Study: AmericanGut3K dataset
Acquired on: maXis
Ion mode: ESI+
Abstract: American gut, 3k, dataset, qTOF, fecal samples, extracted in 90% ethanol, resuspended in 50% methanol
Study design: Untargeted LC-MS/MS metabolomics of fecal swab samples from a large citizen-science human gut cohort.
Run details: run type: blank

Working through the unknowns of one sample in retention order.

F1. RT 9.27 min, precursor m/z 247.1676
85.064/6
124.042/9
124.087/100 C6H10N3+
148.083/14
165.113/7 C8H13N4+
166.117/8
180.985/6
219.175/8
229.169/5
229.235/6
230.147/6
Best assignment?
Ion formula probably C12H19N6+. This scan alone may not settle the call. Estimated probability 0.90.

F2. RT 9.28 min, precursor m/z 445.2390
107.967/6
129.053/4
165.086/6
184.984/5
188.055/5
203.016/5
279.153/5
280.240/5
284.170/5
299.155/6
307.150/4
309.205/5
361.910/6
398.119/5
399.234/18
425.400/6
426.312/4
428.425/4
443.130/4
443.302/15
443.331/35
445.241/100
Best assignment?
Neutral losses: CH2O2 to 399.234.

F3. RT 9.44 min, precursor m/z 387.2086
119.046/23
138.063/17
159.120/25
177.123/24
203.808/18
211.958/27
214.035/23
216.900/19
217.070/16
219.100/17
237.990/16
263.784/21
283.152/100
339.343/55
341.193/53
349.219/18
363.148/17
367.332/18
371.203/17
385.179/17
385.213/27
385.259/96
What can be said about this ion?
Ion formula probably C22H31N2O2S+. This scan alone may not settle the call.

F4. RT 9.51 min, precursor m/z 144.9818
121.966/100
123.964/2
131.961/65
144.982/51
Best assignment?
Likely inorganic or metal-containing ion. Estimated probability 0.80.

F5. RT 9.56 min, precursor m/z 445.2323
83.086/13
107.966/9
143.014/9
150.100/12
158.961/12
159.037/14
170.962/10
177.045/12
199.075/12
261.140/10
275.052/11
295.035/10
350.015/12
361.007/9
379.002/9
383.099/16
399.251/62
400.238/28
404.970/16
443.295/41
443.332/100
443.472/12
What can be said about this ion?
No confident match or formula.

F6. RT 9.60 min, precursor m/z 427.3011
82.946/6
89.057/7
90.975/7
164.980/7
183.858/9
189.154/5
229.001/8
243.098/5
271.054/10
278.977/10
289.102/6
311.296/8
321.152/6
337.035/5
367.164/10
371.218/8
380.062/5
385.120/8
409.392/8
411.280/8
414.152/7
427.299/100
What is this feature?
Ion formula probably C22H44NaO6+. This scan alone may not settle the call.

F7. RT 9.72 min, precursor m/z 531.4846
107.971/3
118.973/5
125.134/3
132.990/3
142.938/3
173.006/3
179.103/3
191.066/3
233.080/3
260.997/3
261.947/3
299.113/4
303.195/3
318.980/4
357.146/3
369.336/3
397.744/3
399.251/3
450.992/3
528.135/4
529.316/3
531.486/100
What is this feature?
The ion is C32H64N2NaO2+. Another ion of the same compound would help confirm this.

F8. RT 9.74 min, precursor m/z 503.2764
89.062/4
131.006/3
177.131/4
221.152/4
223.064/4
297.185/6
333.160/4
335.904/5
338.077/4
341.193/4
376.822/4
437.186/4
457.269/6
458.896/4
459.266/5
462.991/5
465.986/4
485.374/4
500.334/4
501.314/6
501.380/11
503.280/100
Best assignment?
Neutral losses: CH2O2 to 457.269.

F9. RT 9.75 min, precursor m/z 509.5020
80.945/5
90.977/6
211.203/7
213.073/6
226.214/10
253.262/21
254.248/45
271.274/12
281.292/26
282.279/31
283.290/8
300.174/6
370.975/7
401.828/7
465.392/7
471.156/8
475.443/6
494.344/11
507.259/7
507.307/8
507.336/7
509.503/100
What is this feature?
Ion formula probably C32H65N2O2+. This scan alone may not settle the call.

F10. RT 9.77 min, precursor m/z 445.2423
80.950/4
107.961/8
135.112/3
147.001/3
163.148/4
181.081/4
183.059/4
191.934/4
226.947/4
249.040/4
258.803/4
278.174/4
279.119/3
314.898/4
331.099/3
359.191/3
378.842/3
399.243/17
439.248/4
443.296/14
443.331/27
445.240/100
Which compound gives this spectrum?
Not annotated.

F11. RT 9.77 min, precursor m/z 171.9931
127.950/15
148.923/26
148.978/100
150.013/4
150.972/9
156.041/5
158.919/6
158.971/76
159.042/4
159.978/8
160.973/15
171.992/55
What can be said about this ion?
Likely inorganic or metal-containing ion. Estimated probability 0.80.

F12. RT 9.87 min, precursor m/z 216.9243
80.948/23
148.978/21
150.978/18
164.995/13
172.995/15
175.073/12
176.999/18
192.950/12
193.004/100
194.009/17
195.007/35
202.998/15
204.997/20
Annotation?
Probably not a sample metabolite as such: salt cluster ion, C2H2O4ClNa4+. This scan alone may not settle the call. Estimated probability 0.90.

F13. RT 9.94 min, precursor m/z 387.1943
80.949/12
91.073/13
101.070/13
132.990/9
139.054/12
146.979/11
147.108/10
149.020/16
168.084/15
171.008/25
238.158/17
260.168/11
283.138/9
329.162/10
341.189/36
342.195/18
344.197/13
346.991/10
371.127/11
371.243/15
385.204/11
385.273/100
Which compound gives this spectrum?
Neutral losses: CH2O2 to 341.189.

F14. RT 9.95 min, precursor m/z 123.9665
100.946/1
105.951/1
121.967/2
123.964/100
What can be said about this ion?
Likely inorganic or metal-containing ion. Estimated probability 0.80.

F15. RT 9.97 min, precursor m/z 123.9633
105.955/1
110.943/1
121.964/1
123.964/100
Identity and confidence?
Likely inorganic or metal-containing ion. Estimated probability 0.80.
